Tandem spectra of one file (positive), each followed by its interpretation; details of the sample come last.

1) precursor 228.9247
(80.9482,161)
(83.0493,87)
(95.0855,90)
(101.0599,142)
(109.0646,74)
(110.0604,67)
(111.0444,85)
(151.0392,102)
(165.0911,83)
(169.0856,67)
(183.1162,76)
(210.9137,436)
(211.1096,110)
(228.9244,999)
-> Likely inorganic or metal-containing ion. This scan alone may not settle the call. Estimated probability 0.77. Observed at 0.8 min.

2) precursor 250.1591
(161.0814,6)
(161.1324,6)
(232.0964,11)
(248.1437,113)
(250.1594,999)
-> The ion is C18H20N+. Observed at 6.9 min.

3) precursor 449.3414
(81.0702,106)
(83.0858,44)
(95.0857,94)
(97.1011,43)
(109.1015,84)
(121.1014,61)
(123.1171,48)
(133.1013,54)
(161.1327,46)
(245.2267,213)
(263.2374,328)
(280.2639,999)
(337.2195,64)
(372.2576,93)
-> Tentative composition C31H45O2+. This ion alone may not settle the call. Observed at 10.4 min.

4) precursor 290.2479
(107.0857,19) <C8H11+ (C11H21NO lost)>
(111.0441,55)
(113.0597,24)
(114.1278,50) <C7H16N+ (C12H16O lost)>
(121.0649,64) <C8H9O+ (C11H23N lost)>
(135.1169,17) <C10H15+ (C9H17NO lost)>
(161.0808,19)
(163.1120,26) <C11H15O+ (C8H17N lost)>
(177.1275,100) <C12H17O+ (C7H15N lost)>
(181.1224,225)
(208.1701,34) <C13H22NO+ (C6H10 lost)>
(255.1600,22)
(272.2375,35) <C19H30N+ (H2O lost)>
(290.2480,999) <C19H32NO+ (precursor)>
-> Ion C19H32NO+, likely [M+H]+ of C19H31NO; structure open. Estimated probability 0.73. Observed at 7.5 min.

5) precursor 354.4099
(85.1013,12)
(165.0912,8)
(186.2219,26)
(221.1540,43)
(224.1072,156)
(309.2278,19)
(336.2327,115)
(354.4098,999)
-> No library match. No confident formula. By mass alone: 85.1013 C6H13+. Observed at 10.6 min.

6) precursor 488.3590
(87.0443,70) <C4H7O2+>
(89.0598,999)
(93.0701,84) <C7H9+>
(121.0649,628) <C8H9O+>
(133.0860,678)
(147.0804,197) <C10H11O+>
(149.0962,83) <C10H13O+>
(165.0911,453) <C10H13O2+>
(177.1123,182)
(209.1173,169) <C12H17O3+>
(233.1901,291) <C16H25O+>
(277.2165,399)
(359.2064,675) <C18H31O7+ (C8H19N lost)>
(471.3316,389) <C26H47O7+ (NH3 lost)>
-> [M+NH4]+ of C26H46O7, probably CC(C)(C)CC(C)(C)c1ccc(OCCOCCOCCOCCOCCOCCO)cc1. Class: Benzene and substituted derivatives. Estimated probability 0.77. Observed at 10.5 min.
Structure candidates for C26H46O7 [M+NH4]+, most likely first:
- CC(C)(C)CC(C)(C)c1ccc(OCCOCCOCCOCCOCCOCCO)cc1: 0.77
- other: 0.23

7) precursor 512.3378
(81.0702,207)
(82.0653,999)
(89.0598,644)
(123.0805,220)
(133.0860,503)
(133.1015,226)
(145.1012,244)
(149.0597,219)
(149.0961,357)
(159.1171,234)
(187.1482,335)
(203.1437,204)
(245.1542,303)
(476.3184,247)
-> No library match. No confident formula. By mass alone: 159.1171 C12H15+, 149.0961 C10H13O+, 145.1012 C11H13+, 133.1015 C10H13+, 133.0860 C6H13O3+, 123.0805 C8H11O+, 89.0598 C4H9O2+, 82.0653 C5H8N+, 81.0702 C6H9+. Commonly read as 133.0860 (polyethylene glycol unit), 89.0598 (polyethylene glycol unit), though other structures fit. Observed at 10.7 min.

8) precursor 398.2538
(95.0856,238) <C7H11+>
(107.0855,197) <C8H11+>
(109.1015,229) <C8H13+>
(257.1538,217)
(289.1796,199) <C18H25O3+ (C3H11NO3 lost)>
(299.1645,341) <C19H23O3+ (C2H13NO3 lost)>
(303.1591,210) <C18H23O4+ (C3H13NO2 lost)>
(317.1752,518) <C19H25O4+ (C2H11NO2 lost)>
(321.1698,362) <C18H25O5+ (C3H11NO lost)>
(335.1855,863) <C19H27O5+ (C2H9NO lost)>
(345.1699,439)
(363.1806,794)
(381.1941,432)
(398.2547,999) <C21H36NO6+ (precursor)>
-> Tentative composition C21H36NO6+. Estimated probability 0.72. Observed at 7.5 min.

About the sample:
Source given for the study: environmental samples
Acquired on: Q Exactive
Study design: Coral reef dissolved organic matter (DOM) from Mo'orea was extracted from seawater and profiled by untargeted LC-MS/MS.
Setting: coral reef, Mo'orea
Material: seawater DOM (PPL extract)
Method: Q Exactive LC-MS/MS, PPL extract
Project: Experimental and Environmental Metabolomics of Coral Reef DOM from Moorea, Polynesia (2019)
